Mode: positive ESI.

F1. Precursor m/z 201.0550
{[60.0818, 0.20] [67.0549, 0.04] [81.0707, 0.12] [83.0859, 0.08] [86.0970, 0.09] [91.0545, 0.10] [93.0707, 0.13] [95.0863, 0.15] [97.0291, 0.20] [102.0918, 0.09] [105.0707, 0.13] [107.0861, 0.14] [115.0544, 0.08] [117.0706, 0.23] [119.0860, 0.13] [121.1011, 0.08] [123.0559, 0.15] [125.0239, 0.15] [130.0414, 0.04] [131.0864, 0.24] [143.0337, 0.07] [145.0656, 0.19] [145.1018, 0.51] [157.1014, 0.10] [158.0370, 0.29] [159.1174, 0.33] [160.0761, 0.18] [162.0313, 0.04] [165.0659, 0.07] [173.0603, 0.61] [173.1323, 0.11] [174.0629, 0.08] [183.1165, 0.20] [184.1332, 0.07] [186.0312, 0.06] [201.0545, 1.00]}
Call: Losses from the precursor: CO to 173.0603, C3H2O3 to 115.0544. Fragments with one fitting formula: 123.0559 C6H7N2O+, 115.0544 C9H7+, 93.0707 C7H9+, 91.0545 C7H7+, 81.0707 C6H9+. RT 10.4 min.

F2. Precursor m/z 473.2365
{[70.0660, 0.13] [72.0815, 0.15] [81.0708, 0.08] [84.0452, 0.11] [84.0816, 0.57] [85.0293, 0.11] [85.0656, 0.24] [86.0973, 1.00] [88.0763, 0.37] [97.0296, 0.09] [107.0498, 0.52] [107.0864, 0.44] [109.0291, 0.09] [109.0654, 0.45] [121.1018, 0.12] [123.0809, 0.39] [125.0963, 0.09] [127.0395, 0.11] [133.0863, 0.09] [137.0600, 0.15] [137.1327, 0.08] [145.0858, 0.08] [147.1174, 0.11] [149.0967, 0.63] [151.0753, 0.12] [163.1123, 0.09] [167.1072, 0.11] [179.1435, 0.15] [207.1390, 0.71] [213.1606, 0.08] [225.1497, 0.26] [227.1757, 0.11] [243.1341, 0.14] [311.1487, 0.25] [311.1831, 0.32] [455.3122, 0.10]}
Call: Fragments with one fitting formula: 163.1123 C11H15O+, 149.0967 C10H13O+, 147.1174 C11H15+, 133.0863 C6H13O3+, 127.0395 C6H7O3+, 125.0963 C8H13O+, 123.0809 C8H11O+, 121.1018 C9H13+, 109.0654 C7H9O+, 109.0291 C6H5O2+, 107.0864 C8H11+, 107.0498 C7H7O+, 88.0763 C4H10NO+, 86.0973 C5H12N+, 85.0656 C5H9O+, 85.0293 C4H5O2+, 84.0816 C5H10N+, 84.0452 C4H6NO+, 81.0708 C6H9+, 72.0815 C4H10N+. RT 10.4 min.

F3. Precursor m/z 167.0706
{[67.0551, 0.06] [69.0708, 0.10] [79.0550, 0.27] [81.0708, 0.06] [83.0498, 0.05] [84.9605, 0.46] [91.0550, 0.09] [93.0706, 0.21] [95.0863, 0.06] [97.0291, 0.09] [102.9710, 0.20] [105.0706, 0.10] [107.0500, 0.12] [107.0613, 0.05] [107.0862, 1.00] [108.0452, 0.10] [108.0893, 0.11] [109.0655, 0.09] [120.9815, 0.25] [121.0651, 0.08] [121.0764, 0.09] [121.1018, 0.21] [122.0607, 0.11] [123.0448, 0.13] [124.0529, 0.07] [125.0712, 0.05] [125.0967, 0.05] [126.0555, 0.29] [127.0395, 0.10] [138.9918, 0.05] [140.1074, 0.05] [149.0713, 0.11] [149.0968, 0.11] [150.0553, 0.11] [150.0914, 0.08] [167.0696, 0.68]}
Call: Losses from the precursor: C2H4O2 to 107.0500, C2H2O3 to 93.0706. Fragments with one fitting formula: 127.0395 C6H7O3+, 126.0555 C6H8NO2+, 125.0712 C6H9N2O+, 123.0448 C7H7O2+, 122.0607 C7H8NO+, 121.0764 C7H9N2+, 121.0651 C8H9O+, 109.0655 C7H9O+, 108.0452 C6H6NO+, 107.0862 C8H11+, 107.0613 C6H7N2+, 107.0500 C7H7O+, 105.0706 C8H9+, 97.0291 C5H5O2+, 95.0863 C7H11+, 93.0706 C7H9+, 91.0550 C7H7+, 81.0708 C6H9+, 79.0550 C6H7+. RT 10.4 min.

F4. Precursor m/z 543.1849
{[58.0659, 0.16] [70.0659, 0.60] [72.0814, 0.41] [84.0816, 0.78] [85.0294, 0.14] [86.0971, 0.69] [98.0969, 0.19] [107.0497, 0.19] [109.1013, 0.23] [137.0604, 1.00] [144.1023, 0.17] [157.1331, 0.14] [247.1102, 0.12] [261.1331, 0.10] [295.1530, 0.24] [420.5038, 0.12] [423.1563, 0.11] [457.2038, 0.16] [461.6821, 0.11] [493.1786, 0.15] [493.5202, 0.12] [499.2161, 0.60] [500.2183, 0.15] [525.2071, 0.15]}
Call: Fragments with one fitting formula: 144.1023 C7H14NO2+, 137.0604 C8H9O2+, 109.1013 C8H13+, 107.0497 C7H7O+, 98.0969 C6H12N+, 86.0971 C5H12N+, 84.0816 C5H10N+, 72.0814 C4H10N+, 70.0659 C4H8N+, 58.0659 C3H8N+. RT 10.4 min.

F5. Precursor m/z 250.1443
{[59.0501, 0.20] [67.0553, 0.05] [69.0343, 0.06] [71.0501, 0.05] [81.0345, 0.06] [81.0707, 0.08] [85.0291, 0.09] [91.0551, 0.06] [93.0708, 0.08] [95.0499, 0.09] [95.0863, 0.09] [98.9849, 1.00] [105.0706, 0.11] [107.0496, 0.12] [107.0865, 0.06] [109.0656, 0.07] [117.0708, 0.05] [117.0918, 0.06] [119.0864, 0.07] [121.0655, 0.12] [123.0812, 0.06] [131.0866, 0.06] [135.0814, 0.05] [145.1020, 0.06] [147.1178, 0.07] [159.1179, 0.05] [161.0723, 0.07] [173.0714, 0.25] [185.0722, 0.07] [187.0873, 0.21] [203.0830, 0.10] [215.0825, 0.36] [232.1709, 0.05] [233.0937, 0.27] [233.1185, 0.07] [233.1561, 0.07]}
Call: The ion is C14H20NO3+. Much of the strong signal is not assigned to this ion. RT 10.4 min.

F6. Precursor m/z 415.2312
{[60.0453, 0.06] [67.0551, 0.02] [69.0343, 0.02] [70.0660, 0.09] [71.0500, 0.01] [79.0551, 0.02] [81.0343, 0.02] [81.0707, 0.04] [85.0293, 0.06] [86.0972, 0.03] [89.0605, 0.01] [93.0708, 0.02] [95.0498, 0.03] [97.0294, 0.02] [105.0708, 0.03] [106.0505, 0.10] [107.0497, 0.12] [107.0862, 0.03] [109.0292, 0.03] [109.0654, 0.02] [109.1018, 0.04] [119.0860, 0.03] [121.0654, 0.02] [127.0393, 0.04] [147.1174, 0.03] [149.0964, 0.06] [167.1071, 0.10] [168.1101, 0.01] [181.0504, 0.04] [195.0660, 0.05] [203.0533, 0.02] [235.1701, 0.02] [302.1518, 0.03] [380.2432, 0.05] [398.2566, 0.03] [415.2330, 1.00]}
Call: Fragments with one fitting formula: 147.1174 C11H15+, 127.0393 C6H7O3+, 121.0654 C8H9O+, 119.0860 C9H11+, 109.1018 C8H13+, 109.0654 C7H9O+, 109.0292 C6H5O2+, 107.0862 C8H11+, 107.0497 C7H7O+, 106.0505 C3H8NO3+, 105.0708 C8H9+, 95.0498 C6H7O+, 93.0708 C7H9+, 89.0605 C4H9O2+, 86.0972 C5H12N+, 85.0293 C4H5O2+, 81.0707 C6H9+, 81.0343 C5H5O+, 79.0551 C6H7+, 69.0343 C4H5O+. RT 10.4 min.

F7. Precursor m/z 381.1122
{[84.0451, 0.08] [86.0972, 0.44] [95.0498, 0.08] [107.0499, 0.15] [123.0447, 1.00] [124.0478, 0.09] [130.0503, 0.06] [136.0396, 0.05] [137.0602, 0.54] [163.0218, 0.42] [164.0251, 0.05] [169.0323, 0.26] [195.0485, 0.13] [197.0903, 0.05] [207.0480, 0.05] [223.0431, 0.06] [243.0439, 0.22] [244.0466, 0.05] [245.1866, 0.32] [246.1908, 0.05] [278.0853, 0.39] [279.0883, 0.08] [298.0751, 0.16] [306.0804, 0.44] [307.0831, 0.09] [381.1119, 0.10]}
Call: Best ion formula, uncertain: C17H21N2O6S+. RT 10.4 min.
Assigned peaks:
- m/z 381.1119 C17H21N2O6S+ precursor
- m/z 306.0804 C15H16NO4S+
- m/z 298.0751 C13H16NO5S+
- m/z 278.0853 C14H16NO3S+
- m/z 243.0439 C9H11N2O4S+
- m/z 223.0431 C11H11O3S+
- m/z 207.0480 C11H11O2S+
- m/z 195.0485 C10H11O2S+
- m/z 169.0323 C8H9O2S+
- m/z 163.0218 C9H7OS+
- m/z 137.0602 C8H9O2+
- m/z 136.0396 C7H6NO2+
- m/z 130.0503 C5H8NO3+
- m/z 123.0447 C7H7O2+
- m/z 107.0499 C7H7O+
- m/z 95.0498 C6H7O+
- m/z 86.0972 C5H12N+
- m/z 84.0451 C4H6NO+

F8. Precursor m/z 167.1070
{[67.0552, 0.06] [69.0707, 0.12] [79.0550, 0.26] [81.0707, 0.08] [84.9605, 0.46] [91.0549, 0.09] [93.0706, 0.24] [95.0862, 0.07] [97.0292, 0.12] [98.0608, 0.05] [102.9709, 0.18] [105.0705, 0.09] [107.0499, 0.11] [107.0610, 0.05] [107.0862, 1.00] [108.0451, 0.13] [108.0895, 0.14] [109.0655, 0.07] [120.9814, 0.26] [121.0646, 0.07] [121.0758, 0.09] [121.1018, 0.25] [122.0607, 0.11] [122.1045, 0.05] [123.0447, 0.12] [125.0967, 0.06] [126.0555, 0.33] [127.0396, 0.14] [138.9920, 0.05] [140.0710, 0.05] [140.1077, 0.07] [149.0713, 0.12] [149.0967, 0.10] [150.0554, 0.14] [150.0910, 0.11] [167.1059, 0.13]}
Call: Ion C10H15O2+, likely [M+H]+ of C10H14O2; structure open. RT 10.4 min.
Assigned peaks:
- m/z 167.1059 C10H15O2+ precursor
- m/z 149.0967 C10H13O+
- m/z 125.0967 C8H13O+
- m/z 123.0447 C7H7O2+
- m/z 121.1018 C9H13+
- m/z 121.0646 C8H9O+
- m/z 109.0655 C7H9O+
- m/z 107.0862 C8H11+
- m/z 107.0499 C7H7O+
- m/z 105.0705 C8H9+
- m/z 97.0292 C5H5O2+
- m/z 95.0862 C7H11+
- m/z 93.0706 C7H9+
- m/z 91.0549 C7H7+
- m/z 81.0707 C6H9+
- m/z 79.0550 C6H7+
- m/z 69.0707 C5H9+
- m/z 67.0552 C5H7+

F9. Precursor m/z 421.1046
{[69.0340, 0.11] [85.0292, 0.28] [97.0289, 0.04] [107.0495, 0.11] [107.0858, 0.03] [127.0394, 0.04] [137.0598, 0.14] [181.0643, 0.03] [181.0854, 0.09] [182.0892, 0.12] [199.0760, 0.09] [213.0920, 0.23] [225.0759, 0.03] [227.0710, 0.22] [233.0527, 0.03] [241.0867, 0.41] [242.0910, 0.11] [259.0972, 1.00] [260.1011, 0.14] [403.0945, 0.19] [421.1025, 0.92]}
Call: Losses from the precursor: H2O to 403.0945. Fragments with one fitting formula: 107.0495 C7H7O+, 85.0292 C4H5O2+, 69.0340 C4H5O+. Ranked ion formulas (unconfirmed): C14H23N4O7P2+ (95% of fragment height). RT 10.4 min.

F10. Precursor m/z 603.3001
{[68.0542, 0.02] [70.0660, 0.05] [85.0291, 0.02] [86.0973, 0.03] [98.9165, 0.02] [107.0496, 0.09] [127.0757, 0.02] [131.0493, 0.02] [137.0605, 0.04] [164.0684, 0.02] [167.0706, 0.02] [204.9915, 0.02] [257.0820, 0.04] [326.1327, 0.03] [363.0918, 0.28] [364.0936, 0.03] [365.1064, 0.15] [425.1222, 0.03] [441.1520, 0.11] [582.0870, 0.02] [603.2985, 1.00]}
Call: Fragments with one fitting formula: 137.0605 C8H9O2+, 127.0757 C7H11O2+, 107.0496 C7H7O+, 86.0973 C5H12N+, 85.0291 C4H5O2+. RT 10.4 min.

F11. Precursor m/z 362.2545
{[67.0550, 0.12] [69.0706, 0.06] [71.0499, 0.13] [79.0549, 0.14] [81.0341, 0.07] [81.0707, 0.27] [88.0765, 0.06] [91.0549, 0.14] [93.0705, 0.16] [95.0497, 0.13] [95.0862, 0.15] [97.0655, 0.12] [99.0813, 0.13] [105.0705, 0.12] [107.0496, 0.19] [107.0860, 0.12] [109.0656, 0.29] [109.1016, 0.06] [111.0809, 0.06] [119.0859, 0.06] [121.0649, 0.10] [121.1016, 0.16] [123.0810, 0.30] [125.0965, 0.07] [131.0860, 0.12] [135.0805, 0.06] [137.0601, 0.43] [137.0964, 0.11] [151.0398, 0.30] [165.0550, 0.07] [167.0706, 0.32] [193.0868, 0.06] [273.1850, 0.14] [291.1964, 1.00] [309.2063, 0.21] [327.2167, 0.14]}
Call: [M+NH4]+ of C18H32O6; a weak lead is delta14-9-PhytoF, CCC(O)C=CC(O)C1CC(O)C(CCCCCCCC(=O)O)O1 or something close to it. RT 10.5 min.
Assigned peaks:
- m/z 291.1964 C18H27O3+
- m/z 193.0868 C11H13O3+
- m/z 167.0706 C9H11O3+
- m/z 165.0550 C9H9O3+
- m/z 151.0398 C8H7O3+
- m/z 137.0964 C9H13O+
- m/z 137.0601 C8H9O2+
- m/z 135.0805 C9H11O+
- m/z 131.0860 C10H11+
- m/z 125.0965 C8H13O+
- m/z 123.0810 C8H11O+
- m/z 121.1016 C9H13+
- m/z 121.0649 C8H9O+
- m/z 119.0859 C9H11+
- m/z 111.0809 C7H11O+
- m/z 109.1016 C8H13+
- m/z 109.0656 C7H9O+
- m/z 107.0860 C8H11+
- m/z 107.0496 C7H7O+
- m/z 105.0705 C8H9+
- m/z 99.0813 C6H11O+
- m/z 97.0655 C6H9O+
- m/z 95.0862 C7H11+
- m/z 95.0497 C6H7O+
- m/z 93.0705 C7H9+
- m/z 91.0549 C7H7+
- m/z 81.0707 C6H9+
- m/z 81.0341 C5H5O+
- m/z 79.0549 C6H7+
- m/z 71.0499 C4H7O+
- m/z 69.0706 C5H9+
- m/z 67.0550 C5H7+
Candidates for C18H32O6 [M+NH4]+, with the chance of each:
- 12% delta14-10-PhytoF, CCC(O)C=CC1OC(C(O)CCCCCCCC(=O)O)CC1O
- 6% delta14-9-PhytoF, CCC(O)C=CC(O)C1CC(O)C(CCCCCCCC(=O)O)O1
- 6% FA 18:2+4O, CCC(O)C1CC(O)C(C=CC(O)CCCCCCCC(=O)O)O1
- 5% delta10-13-PhytoF, CCC1OC(C(O)C=CC(O)CCCCCCCC(=O)O)CC1O
- 71% not listed

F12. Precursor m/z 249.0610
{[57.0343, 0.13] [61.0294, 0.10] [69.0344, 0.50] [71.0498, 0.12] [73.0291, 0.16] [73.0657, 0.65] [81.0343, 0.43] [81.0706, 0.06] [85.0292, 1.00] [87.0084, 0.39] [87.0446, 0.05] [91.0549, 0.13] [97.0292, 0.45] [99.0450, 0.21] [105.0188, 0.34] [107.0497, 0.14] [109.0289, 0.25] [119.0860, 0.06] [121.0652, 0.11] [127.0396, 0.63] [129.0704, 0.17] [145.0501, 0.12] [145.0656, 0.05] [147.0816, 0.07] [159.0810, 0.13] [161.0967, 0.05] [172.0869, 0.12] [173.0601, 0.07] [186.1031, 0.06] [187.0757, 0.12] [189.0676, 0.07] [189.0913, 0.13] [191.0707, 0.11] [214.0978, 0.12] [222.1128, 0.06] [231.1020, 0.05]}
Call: Best ion formula, uncertain: C9H13O8+. RT 10.5 min.
Assigned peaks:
- m/z 145.0501 C6H9O4+
- m/z 127.0396 C6H7O3+
- m/z 109.0289 C6H5O2+
- m/z 107.0497 C7H7O+
- m/z 105.0188 C3H5O4+
- m/z 99.0450 C5H7O2+
- m/z 97.0292 C5H5O2+
- m/z 91.0549 C7H7+
- m/z 87.0446 C4H7O2+
- m/z 87.0084 C3H3O3+
- m/z 85.0292 C4H5O2+
- m/z 81.0706 C6H9+
- m/z 81.0343 C5H5O+
- m/z 73.0657 C4H9O+
- m/z 73.0291 C3H5O2+
- m/z 71.0498 C4H7O+
- m/z 69.0344 C4H5O+
- m/z 61.0294 C2H5O2+
- m/z 57.0343 C3H5O+
Candidates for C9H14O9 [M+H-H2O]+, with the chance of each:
- 12% O=C(O)CC(=O)OCC1OC(O)C(O)C(O)C1O
- 88% not listed

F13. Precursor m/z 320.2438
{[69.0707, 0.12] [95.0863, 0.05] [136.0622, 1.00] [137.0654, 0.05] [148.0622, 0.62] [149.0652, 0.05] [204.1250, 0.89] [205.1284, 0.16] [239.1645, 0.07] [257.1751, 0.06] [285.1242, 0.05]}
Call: Best ion formula, uncertain: C16H34NO5+. A better scan would help confirm this. RT 10.5 min.
Assigned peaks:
- m/z 257.1751 C14H25O4+
- m/z 239.1645 C14H23O3+
- m/z 204.1250 C9H18NO4+
- m/z 148.0622 C5H10NO4+
- m/z 95.0863 C7H11+
- m/z 69.0707 C5H9+

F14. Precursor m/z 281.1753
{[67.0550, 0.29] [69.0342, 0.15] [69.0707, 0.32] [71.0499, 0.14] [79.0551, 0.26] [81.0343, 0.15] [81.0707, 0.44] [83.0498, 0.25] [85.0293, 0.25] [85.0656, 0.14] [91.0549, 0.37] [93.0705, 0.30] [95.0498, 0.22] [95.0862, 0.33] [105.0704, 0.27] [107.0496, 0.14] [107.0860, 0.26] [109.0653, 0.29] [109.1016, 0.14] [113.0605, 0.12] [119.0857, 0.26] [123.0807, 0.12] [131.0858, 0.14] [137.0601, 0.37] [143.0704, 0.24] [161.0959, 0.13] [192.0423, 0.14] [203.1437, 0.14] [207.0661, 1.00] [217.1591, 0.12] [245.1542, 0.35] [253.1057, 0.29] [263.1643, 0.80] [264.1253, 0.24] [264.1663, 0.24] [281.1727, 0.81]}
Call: Losses from the precursor: 2 H2O to 245.1542, CH2O2 + H2O to 217.1591. Fragments with one fitting formula: 131.0858 C10H11+, 123.0807 C8H11O+, 119.0857 C9H11+, 113.0605 C6H9O2+, 109.1016 C8H13+, 109.0653 C7H9O+, 107.0860 C8H11+, 107.0496 C7H7O+, 105.0704 C8H9+, 95.0862 C7H11+, 95.0498 C6H7O+, 93.0705 C7H9+, 91.0549 C7H7+, 85.0656 C5H9O+, 85.0293 C4H5O2+, 83.0498 C5H7O+, 81.0707 C6H9+, 81.0343 C5H5O+, 79.0551 C6H7+, 71.0499 C4H7O+, 69.0707 C5H9+, 69.0342 C4H5O+, 67.0550 C5H7+. RT 10.5 min.

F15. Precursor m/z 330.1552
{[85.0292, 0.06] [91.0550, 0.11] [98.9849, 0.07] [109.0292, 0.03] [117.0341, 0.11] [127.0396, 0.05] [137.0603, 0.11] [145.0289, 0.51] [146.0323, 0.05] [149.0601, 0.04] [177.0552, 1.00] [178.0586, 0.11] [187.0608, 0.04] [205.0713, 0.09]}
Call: Best ion formula, uncertain: C15H24NO7+. RT 10.5 min.
Assigned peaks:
- m/z 205.0713 C8H13O6+
- m/z 177.0552 C10H9O3+
- m/z 149.0601 C9H9O2+
- m/z 145.0289 C9H5O2+
- m/z 137.0603 C8H9O2+
- m/z 127.0396 C6H7O3+
- m/z 117.0341 C8H5O+
- m/z 91.0550 C7H7+
- m/z 85.0292 C4H5O2+

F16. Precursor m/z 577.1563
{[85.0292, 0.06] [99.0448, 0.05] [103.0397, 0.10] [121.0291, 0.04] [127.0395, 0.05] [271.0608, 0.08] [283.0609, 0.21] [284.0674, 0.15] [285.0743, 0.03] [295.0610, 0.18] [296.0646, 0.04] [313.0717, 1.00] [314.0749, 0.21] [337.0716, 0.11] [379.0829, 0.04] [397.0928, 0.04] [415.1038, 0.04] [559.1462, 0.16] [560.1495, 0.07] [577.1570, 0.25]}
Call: [M+H]+ of C27H28O14; a weak lead is Vitexin 6''-(3-hydroxy-3-methylglutarate), CC(O)(CC(=O)O)CC(=O)OCC1OC(c2c(O)cc(O)c3c(=O)cc(-c4ccc(O)cc4)oc23)C(O)C(O)C1O or something close to it. Likely class: Flavonoids. RT 10.5 min.
Assigned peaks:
- m/z 577.1570 C27H29O14+ precursor
- m/z 559.1462 C27H27O13+
- m/z 337.0716 C19H13O6+
- m/z 313.0717 C17H13O6+
- m/z 295.0610 C17H11O5+
- m/z 283.0609 C16H11O5+
- m/z 271.0608 C15H11O5+
- m/z 127.0395 C6H7O3+
- m/z 121.0291 C7H5O2+
- m/z 103.0397 C4H7O3+
- m/z 99.0448 C5H7O2+
- m/z 85.0292 C4H5O2+
Candidates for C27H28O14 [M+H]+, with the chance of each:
- 34% Vitexin 6''-(3-hydroxy-3-methylglutarate), CC(O)(CC(=O)O)CC(=O)OCC1OC(c2c(O)cc(O)c3c(=O)cc(-c4ccc(O)cc4)oc23)C(O)C(O)C1O
- 66% not listed

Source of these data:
Sample origin: Cyrtopodium glutiniferum
Instrument: Q Exactive Plus
Preparation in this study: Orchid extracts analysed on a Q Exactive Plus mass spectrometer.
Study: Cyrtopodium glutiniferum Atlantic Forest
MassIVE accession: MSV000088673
